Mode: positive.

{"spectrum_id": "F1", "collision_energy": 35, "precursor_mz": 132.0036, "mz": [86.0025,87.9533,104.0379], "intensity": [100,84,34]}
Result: Reads as inorganic or metal-containing ion. A better scan would help confirm this. Estimated probability 0.78. tR 1.3 min.

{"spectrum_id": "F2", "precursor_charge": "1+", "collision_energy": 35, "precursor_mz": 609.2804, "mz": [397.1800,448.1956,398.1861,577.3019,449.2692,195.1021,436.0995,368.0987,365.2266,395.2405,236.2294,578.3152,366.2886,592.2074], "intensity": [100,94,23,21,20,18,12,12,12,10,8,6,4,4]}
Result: Tentatively Reserpine, COC(=O)C1C2CC3c4[nH]c5cc(OC)ccc5c4CCN3CC2CC(OC(=O)c2cc(OC)c(OC)c(OC)c2)C1OC (C33H40N2O9, [M+H]+). Estimated probability 0.56. tR 1.3 min.
Peaks:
195.1021 C11H15O3+
368.0987 C16H18NO9+
397.1800 C27H25O3+
436.0995 C23H18NO8+
448.1956 C23H30NO8+
449.2692 C29H37O4+
Structure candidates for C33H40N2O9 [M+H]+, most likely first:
Reserpine, COC(=O)C1C2CC3c4[nH]c5cc(OC)ccc5c4CCN3CC2CC(OC(=O)c2cc(OC)c(OC)c(OC)c2)C1OC, p=0.56
something else, p=0.44

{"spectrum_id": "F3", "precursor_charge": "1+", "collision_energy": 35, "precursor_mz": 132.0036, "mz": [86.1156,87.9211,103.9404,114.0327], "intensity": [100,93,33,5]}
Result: Reads as inorganic or metal-containing ion. Estimated probability 0.65. tR 1.3 min.

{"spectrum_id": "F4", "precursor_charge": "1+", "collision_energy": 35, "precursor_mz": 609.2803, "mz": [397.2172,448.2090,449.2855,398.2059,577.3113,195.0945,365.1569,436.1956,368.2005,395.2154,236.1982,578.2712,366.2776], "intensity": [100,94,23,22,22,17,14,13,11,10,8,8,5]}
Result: Tentative composition C33H41N2O9+. tR 1.3 min.

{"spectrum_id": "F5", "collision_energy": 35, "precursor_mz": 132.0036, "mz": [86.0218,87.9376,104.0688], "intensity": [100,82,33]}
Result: Reads as inorganic or metal-containing ion. A better scan would help confirm this. Estimated probability 0.78. tR 1.3 min.

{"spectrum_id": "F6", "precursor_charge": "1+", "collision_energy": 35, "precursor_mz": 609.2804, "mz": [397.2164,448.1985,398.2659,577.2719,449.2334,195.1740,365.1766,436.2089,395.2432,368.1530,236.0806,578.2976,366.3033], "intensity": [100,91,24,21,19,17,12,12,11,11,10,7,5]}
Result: Tentatively Reserpine, COC(=O)C1C2CC3c4[nH]c5cc(OC)ccc5c4CCN3CC2CC(OC(=O)c2cc(OC)c(OC)c(OC)c2)C1OC (C33H40N2O9, [M+H]+). Estimated probability 0.59. tR 1.4 min.
Peaks:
195.1740 C13H23O+
365.1766 C23H25O4+
395.2432 C22H35O6+
448.1985 C23H30NO8+
449.2334 C28H33O5+
Structure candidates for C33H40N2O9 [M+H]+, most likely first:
Reserpine, COC(=O)C1C2CC3c4[nH]c5cc(OC)ccc5c4CCN3CC2CC(OC(=O)c2cc(OC)c(OC)c(OC)c2)C1OC, p=0.59
Methoserpidine, COC(=O)C1C2CC3c4[nH]c5ccc(OC)cc5c4CCN3CC2CC(OC(=O)c2cc(OC)c(OC)c(OC)c2)C1OC, p=0.20
COc1ccc2c3c([nH]c2c1)C1CC2C(CC(OC(=O)c4cc(OC)c(OC)c(OC)c4)C(OC)C2OC(C)=O)CN1CC3, p=0.04
COc1ccc2[nH]c3c(c2c1)CCN1CC2CC(OC(=O)c4cc(OC)c(OC)c(OC)c4)C(OC)C(OC(C)=O)C2CC31, p=0.04
COC(=O)C1C2CC3c4[nH]c5cc(CO)ccc5c4CCN3CC2CC(OC(=O)c2cc(OC)c(OC)c(OC)c2)C1OC, p=0.03
something else, p=0.10

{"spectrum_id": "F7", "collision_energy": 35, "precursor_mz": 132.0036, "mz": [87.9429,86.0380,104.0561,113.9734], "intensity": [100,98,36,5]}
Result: Reads as inorganic or metal-containing ion. A better scan would help confirm this. Estimated probability 0.78. tR 1.4 min.

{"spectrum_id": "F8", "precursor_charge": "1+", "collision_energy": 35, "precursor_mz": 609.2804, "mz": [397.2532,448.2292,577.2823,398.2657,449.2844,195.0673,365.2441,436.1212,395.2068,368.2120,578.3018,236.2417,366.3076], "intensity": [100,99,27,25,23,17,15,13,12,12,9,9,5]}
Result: Tentatively Reserpine, COC(=O)C1C2CC3c4[nH]c5cc(OC)ccc5c4CCN3CC2CC(OC(=O)c2cc(OC)c(OC)c(OC)c2)C1OC (C33H40N2O9, [M+H]+). A better scan would help confirm this. Estimated probability 0.51. tR 1.4 min.
Peaks:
395.2068 C21H31O7+
Structure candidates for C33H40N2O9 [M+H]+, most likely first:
Reserpine, COC(=O)C1C2CC3c4[nH]c5cc(OC)ccc5c4CCN3CC2CC(OC(=O)c2cc(OC)c(OC)c(OC)c2)C1OC, p=0.51
Methoserpidine, COC(=O)C1C2CC3c4[nH]c5ccc(OC)cc5c4CCN3CC2CC(OC(=O)c2cc(OC)c(OC)c(OC)c2)C1OC, p=0.26
something else, p=0.23

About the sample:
Species named by the depositors: Cucurbita maxima
Acquired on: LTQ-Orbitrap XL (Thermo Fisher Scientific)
Run details: tissue: fruit; treatment: raw; organism: Cucurbita maxima; isolate: KDRI2022_SE67_CM0001
Dataset: LC-MS analysis of boiled squash
Accession: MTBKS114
